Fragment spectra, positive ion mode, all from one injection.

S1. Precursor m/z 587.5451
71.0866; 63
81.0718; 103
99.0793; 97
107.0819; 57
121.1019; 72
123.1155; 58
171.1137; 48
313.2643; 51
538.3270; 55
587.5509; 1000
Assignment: Low-mass fragments fit 121.1019 C9H13+, 71.0866 C5H11+. Eluted at 5.4 min.

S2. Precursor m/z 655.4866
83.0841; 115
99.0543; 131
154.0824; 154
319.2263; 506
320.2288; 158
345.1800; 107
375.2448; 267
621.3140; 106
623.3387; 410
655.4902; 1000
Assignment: Low-mass fragments fit 83.0841 C6H11+. Eluted at 5.4 min.

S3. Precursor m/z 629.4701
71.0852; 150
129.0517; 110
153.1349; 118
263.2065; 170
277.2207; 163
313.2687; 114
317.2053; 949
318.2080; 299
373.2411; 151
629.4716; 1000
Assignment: Low-mass fragments fit 71.0852 C5H11+. Eluted at 5.5 min.

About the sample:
The study covers: Scopulariopsis sp, Beauveria sp.
Mass spectrometer: 6545 Quadrupole Time-of-Flight
Sample metadata: strain: CMB-F333; material: fungal culture extract; extract: ethyl acetate
Project: FISH LIBRARY Lipodepsipeptides
